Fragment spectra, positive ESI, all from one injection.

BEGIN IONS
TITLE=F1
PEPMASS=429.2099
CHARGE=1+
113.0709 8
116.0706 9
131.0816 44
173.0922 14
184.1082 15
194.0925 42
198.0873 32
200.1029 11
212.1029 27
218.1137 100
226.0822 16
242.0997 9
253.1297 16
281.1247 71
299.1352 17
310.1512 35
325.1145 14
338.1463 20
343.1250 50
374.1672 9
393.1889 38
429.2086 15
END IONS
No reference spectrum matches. No confident formula. Neutral losses: 2 H2O to 393.1889, C3H9NO2 to 338.1463. Low-mass fragments fit 173.0922 C7H13N2O3+, 131.0816 C5H11N2O2+, 116.0706 C5H10NO2+, 113.0709 C5H9N2O+. Eluted at 36 s.

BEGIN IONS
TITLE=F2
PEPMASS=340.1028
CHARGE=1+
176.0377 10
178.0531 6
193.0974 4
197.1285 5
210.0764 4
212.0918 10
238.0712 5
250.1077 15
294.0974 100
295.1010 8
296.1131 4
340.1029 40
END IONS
C15H18NO8+; most likely C15H17NO8 as [M+H]+. No structure assigned. Likely class: Carboxylic acids and derivatives. (p = 0.84). Eluted at 101 s.
Assigned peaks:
  210.0764 = C10H12NO4+
  212.0918 = C10H14NO4+
  238.0712 = C11H12NO5+
  250.1077 = C13H16NO4+ (C2H2O4 lost)
  294.0974 = C14H16NO6+ (CH2O2 lost)
  296.1131 = C14H18NO6+ (CO2 lost)
  340.1029 = C15H18NO8+ precursor

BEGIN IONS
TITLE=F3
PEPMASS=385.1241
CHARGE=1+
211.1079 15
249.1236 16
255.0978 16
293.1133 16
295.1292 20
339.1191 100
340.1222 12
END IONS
Tentative composition C16H21N2O9+. (p = 0.81). Eluted at 125 s.
Assigned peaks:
  211.1079 = C10H15N2O3+
  249.1236 = C13H17N2O3+
  255.0978 = C11H15N2O5+
  293.1133 = C14H17N2O5+ (C2H4O4 lost)
  295.1292 = C14H19N2O5+ (C2H2O4 lost)
  339.1191 = C15H19N2O7+ (CH2O2 lost)

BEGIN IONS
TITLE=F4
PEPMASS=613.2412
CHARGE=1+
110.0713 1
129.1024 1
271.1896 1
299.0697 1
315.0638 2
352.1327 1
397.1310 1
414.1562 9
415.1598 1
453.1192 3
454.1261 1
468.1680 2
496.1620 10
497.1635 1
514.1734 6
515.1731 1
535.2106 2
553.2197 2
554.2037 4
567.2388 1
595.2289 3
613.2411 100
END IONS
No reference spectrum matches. Candidate ion formulas, none certain: C29H34FN6O8+, score 0.86. If right, neutral C29H33FN6O8, [M+H]+. Under C29H34FN6O8+: fragment formulas: 595.2289 C29H32FN6O7+, 567.2388 C28H32FN6O6+, 554.2037 C27H29FN5O7+, 553.2197 C27H30FN6O6+, 535.2106 C27H28FN6O5+, 515.1731 C28H24FN4O5+, 453.1192 C22H18FN4O6+, 129.1024 C6H13N2O+, 110.0713 C5H8N3+. Neutral losses: H2O to 595.2289, C2H4O2 to 553.2197. Eluted at 126 s.

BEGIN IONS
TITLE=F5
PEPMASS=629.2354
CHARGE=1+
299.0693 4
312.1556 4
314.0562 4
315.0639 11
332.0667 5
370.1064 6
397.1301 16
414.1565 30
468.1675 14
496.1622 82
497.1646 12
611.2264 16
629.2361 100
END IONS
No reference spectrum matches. Candidate ion formulas, none certain: C31H37N2O12+, score 0.31. Neutral losses: H2O to 611.2264. Eluted at 129 s.

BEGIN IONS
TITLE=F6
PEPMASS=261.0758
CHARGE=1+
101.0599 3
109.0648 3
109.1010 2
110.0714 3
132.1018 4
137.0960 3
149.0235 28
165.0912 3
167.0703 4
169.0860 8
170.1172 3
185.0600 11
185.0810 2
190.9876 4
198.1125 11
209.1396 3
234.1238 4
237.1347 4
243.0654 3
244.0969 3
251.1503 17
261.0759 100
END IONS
Composition C14H13O5+; not identified further. Eluted at 152 s.

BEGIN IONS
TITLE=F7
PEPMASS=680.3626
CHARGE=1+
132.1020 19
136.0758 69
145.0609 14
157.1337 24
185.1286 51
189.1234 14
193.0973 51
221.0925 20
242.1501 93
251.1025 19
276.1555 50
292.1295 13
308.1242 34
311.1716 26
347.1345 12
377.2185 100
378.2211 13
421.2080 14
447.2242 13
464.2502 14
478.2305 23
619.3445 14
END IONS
Tentative composition C31H50N7O10+. (p = 0.84). Eluted at 173 s.
Assigned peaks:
  132.1020 = C6H14NO2+
  136.0758 = C8H10NO+
  145.0609 = C5H9N2O3+
  157.1337 = C8H17N2O+
  185.1286 = C9H17N2O2+
  189.1234 = C8H17N2O3+
  193.0973 = C10H13N2O2+
  221.0925 = C11H13N2O3+
  242.1501 = C11H20N3O3+
  251.1025 = C12H15N2O4+
  478.2305 = C22H32N5O7+
  619.3445 = C30H47N6O8+ (CH3NO2 lost)

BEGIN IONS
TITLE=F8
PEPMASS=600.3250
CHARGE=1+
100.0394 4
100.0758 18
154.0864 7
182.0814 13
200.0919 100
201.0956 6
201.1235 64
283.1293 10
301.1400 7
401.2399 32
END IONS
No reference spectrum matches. No confident formula. Low-mass fragments fit 154.0864 C8H12NO2+, 100.0758 C5H10NO+. Eluted at 184 s.

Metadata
Species: Streptomyces sp.
Acquired on: Q Exactive
Material: culture extract
Medium: ISP-2 agar
Time: 14 days
Extract: methanol
Method: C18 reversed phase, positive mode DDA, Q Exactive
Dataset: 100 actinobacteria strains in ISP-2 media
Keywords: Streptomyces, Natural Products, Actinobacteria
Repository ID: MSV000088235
